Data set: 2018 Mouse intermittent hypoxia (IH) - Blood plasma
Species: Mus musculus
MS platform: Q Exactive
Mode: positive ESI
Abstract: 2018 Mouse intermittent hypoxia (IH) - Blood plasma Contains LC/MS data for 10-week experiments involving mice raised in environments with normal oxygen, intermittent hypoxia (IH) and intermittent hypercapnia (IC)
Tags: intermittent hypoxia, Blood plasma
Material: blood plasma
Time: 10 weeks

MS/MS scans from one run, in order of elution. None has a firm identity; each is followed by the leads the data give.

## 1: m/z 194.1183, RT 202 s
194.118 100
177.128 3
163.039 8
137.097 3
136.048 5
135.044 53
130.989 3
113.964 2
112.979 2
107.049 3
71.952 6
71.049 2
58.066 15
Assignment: C11H16NO2+; most likely C11H16NO2 as [M]+. No structure assigned.
Annotated peaks: m/z 58.066 C3H8N+; m/z 71.049 C4H7O+; m/z 107.049 C7H7O+; m/z 135.044 C8H7O2+; m/z 137.097 C9H13O+; m/z 194.118 precursor
Chance of each structure for C11H16NO2 [M]+: 51% (4-carboxyphenyl)methyl-trimethylazanium, C[N+](C)(C)Cc1ccc(C(=O)O)cc1; 6% (3-carboxyphenyl)methyl-trimethylazanium, C[N+](C)(C)Cc1cccc(C(=O)O)c1; 43% other

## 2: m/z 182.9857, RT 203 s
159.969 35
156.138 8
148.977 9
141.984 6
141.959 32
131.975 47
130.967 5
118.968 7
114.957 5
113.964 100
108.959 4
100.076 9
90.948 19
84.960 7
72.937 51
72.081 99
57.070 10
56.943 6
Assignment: Likely iron adduct ion: FeC5H7N2O2+.

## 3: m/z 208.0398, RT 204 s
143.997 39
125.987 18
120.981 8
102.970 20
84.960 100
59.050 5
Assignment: Likely calcium adduct ion: CaC7H10N3O2+.

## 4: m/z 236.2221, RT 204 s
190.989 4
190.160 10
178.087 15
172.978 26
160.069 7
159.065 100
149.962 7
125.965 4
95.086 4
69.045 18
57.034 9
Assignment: Not annotated.

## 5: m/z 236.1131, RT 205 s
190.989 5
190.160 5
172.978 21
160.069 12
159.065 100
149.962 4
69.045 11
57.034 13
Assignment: Likely triacetin, CC(=O)OCC(COC(C)=O)OC(C)=O (C9H14O6, [M+NH4]+). Class: Glycerolipids.
Annotated peaks: m/z 57.034 C3H5O+; m/z 159.065 C7H11O4+
Chance of each structure for C9H14O6 [M+NH4]+: 81% triacetin, CC(=O)OCC(COC(C)=O)OC(C)=O; 4% 1,1-diacetyloxypropan-2-yl acetate, CC(=O)OC(C)C(OC(C)=O)OC(C)=O; 15% other

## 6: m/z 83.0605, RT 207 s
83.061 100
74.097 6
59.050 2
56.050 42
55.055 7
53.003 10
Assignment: C4H7N2+; most likely C4H6N2 as [M+H]+. No structure assigned.
Annotated peaks: m/z 56.050 C3H6N+; m/z 83.061 precursor
Chance of each structure for C4H6N2 [M+H]+: 42% Fomepizole, Cc1cn[nH]c1; 8% 4-methylimidazole, Cc1cnc[nH]1; 50% other

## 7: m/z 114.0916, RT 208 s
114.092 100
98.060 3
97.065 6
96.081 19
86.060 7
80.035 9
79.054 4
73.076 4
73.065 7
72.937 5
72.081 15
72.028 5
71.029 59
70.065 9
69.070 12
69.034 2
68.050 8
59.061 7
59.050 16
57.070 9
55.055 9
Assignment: C6H12NO+; most likely C6H11NO as [M+H]+. No structure assigned.
Annotated peaks: m/z 55.055 C4H7+; m/z 57.070 C4H9+; m/z 59.050 C3H7O+; m/z 68.050 C4H6N+; m/z 69.034 C4H5O+; m/z 69.070 C5H9+; m/z 70.065 C4H8N+; m/z 72.081 C4H10N+; m/z 73.065 C4H9O+; m/z 79.054 C6H7+; m/z 86.060 C4H8NO+; m/z 96.081 C6H10N+; m/z 97.065 C6H9O+; m/z 98.060 C5H8NO+; m/z 114.092 precursor

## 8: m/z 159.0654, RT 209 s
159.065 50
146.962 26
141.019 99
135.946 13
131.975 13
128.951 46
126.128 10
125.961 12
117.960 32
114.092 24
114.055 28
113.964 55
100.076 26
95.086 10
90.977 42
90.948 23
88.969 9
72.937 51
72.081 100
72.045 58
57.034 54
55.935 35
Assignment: Composition C7H11O4+; not identified further. Possibly formed in the source. Much of the strong signal is not assigned to this ion.

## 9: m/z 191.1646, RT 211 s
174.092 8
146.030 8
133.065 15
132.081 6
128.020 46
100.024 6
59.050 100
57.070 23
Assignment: C10H23O3+; most likely C10H22O3 as [M+H]+. No structure assigned. Class: Organooxygen compounds.
Annotated peaks: m/z 57.070 C4H9+; m/z 59.050 C3H7O+
Chance of each structure for C10H22O3 [M+H]+: 27% 1-(1-butoxypropan-2-yloxy)propan-2-ol, CCCCOCC(C)OCC(C)O; 5% 2-(2-butoxypropoxy)propan-1-ol, CCCCOC(C)COC(C)CO; 3% 3-(3-butoxypropoxy)propan-1-ol, CCCCOCCCOCCCO (in silico); 3% 1-(2-butoxypropoxy)propan-2-ol, CCCCOC(C)COCC(C)O; 62% other

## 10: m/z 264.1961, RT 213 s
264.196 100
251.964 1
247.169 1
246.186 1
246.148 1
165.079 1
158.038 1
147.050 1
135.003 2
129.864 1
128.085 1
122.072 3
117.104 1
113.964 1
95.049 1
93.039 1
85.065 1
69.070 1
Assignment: Best ion formula, uncertain: C16H26NO2+.

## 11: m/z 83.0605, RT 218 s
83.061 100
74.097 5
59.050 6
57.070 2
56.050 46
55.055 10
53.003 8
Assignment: C4H7N2+; most likely C4H6N2 as [M+H]+. No structure assigned.
Annotated peaks: m/z 56.050 C3H6N+; m/z 83.061 precursor
Chance of each structure for C4H6N2 [M+H]+: 42% Fomepizole, Cc1cn[nH]c1; 8% 4-methylimidazole, Cc1cnc[nH]1; 50% other

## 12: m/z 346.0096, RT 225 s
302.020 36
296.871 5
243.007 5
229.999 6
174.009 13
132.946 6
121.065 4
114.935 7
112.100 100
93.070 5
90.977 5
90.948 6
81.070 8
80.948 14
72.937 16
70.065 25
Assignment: Likely iron adduct ion: FeC10H14N2O8+. A better scan would help confirm this.

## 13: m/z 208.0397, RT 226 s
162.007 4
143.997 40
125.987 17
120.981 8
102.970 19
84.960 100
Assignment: Likely calcium adduct ion: CaC7H10N3O2+.

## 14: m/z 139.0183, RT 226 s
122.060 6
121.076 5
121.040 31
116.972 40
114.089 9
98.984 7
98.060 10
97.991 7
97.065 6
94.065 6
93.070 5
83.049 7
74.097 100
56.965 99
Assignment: Unassigned.

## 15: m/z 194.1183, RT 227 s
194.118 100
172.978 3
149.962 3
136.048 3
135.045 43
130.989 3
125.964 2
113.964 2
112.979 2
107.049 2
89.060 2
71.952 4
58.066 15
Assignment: C11H16NO2+; most likely C11H16NO2 as [M]+. No structure assigned.
Annotated peaks: m/z 58.066 C3H8N+; m/z 107.049 C7H7O+; m/z 135.045 C8H7O2+; m/z 194.118 precursor
Chance of each structure for C11H16NO2 [M]+: 52% (4-carboxyphenyl)methyl-trimethylazanium, C[N+](C)(C)Cc1ccc(C(=O)O)cc1; 6% (3-carboxyphenyl)methyl-trimethylazanium, C[N+](C)(C)Cc1cccc(C(=O)O)c1; 42% other

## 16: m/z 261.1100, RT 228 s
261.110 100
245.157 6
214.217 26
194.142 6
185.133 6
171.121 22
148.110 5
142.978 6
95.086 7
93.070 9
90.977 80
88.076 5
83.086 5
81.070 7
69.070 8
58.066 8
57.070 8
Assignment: Best ion formula, uncertain: C13H18NaO4+. This ion alone may not settle the call. Much of the strong signal is not assigned to this ion.

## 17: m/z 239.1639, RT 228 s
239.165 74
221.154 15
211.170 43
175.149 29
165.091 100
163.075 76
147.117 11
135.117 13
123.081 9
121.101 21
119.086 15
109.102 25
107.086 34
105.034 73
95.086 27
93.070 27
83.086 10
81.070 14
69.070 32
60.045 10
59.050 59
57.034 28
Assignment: C14H23O3+; most likely C14H22O3 as [M+H]+. No structure assigned.
Annotated peaks: m/z 57.034 C3H5O+; m/z 59.050 C3H7O+; m/z 69.070 C5H9+; m/z 81.070 C6H9+; m/z 83.086 C6H11+; m/z 93.070 C7H9+; m/z 95.086 C7H11+; m/z 105.034 C7H5O+; m/z 107.086 C8H11+; m/z 109.102 C8H13+; m/z 119.086 C9H11+; m/z 121.101 C9H13+; m/z 123.081 C8H11O+; m/z 135.117 C10H15+; m/z 147.117 C11H15+; m/z 165.091 C10H13O2+; m/z 175.149 C13H19+; m/z 211.170 C13H23O2+; m/z 221.154 C14H21O2+; m/z 239.165 precursor

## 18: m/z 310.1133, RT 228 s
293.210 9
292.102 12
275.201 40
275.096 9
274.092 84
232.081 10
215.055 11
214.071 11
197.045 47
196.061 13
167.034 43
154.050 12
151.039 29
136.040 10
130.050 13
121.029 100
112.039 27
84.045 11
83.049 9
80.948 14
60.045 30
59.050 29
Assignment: [M+H]+ of C11H19NO9; probably N-acetylneuraminate, CC(=O)NC1C(O)CC(O)(C(=O)O)OC1C(O)C(O)CO or a near isomer. Class: Organooxygen compounds.
Annotated peaks: m/z 59.050 C3H7O+; m/z 60.045 C2H6NO+; m/z 83.049 C5H7O+; m/z 84.045 C4H6NO+; m/z 112.039 C5H6NO2+; m/z 121.029 C7H5O2+; m/z 130.050 C5H8NO3+; m/z 136.040 C7H6NO2+; m/z 151.039 C8H7O3+; m/z 154.050 C7H8NO3+; m/z 167.034 C8H7O4+; m/z 196.061 C9H10NO4+; m/z 197.045 C9H9O5+; m/z 214.071 C9H12NO5+; m/z 215.055 C9H11O6+; m/z 232.081 C9H14NO6+; m/z 274.092 C11H16NO7+; m/z 292.102 C11H18NO8+
Chance of each structure for C11H19NO9 [M+H]+: 34% N-acetylneuraminate, CC(=O)NC1C(O)CC(O)(C(=O)O)OC1C(O)C(O)CO; 6% Aceneuramic acid, CC(=O)NC(C(O)CC(=O)C(=O)O)C(O)C(O)C(O)CO; 5% CC(=O)NC1C(O)CC(O)(C(=O)O)OC(CO)C(O)C1O; 55% other

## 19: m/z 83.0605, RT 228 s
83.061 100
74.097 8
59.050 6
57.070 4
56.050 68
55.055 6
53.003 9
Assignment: C4H7N2+; most likely C4H6N2 as [M+H]+. No structure assigned.
Annotated peaks: m/z 56.050 C3H6N+; m/z 83.061 precursor
Chance of each structure for C4H6N2 [M+H]+: 42% Fomepizole, Cc1cn[nH]c1; 8% 4-methylimidazole, Cc1cnc[nH]1; 50% other

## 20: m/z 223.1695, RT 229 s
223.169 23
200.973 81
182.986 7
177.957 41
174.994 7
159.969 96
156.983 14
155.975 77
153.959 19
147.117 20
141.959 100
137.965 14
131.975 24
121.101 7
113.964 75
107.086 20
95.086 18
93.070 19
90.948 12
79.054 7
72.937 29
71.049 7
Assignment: Best ion formula, uncertain: C14H23O2+. Much of the strong signal is not assigned to this ion.

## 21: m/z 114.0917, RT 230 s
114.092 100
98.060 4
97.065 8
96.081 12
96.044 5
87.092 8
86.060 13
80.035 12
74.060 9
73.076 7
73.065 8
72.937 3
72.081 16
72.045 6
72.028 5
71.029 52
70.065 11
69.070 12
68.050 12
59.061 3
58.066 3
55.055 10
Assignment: C6H12NO+; most likely C6H11NO as [M+H]+. No structure assigned.
Annotated peaks: m/z 55.055 C4H7+; m/z 58.066 C3H8N+; m/z 68.050 C4H6N+; m/z 69.070 C5H9+; m/z 70.065 C4H8N+; m/z 72.045 C3H6NO+; m/z 72.081 C4H10N+; m/z 73.065 C4H9O+; m/z 74.060 C3H8NO+; m/z 86.060 C4H8NO+; m/z 96.081 C6H10N+; m/z 97.065 C6H9O+; m/z 98.060 C5H8NO+; m/z 114.092 precursor

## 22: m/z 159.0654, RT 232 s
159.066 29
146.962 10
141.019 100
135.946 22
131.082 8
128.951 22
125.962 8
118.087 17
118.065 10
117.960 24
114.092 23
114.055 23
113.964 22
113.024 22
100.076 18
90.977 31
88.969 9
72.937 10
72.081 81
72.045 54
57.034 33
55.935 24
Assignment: Composition C7H11O4+; not identified further. Possibly formed in the source. Much of the strong signal is not assigned to this ion.
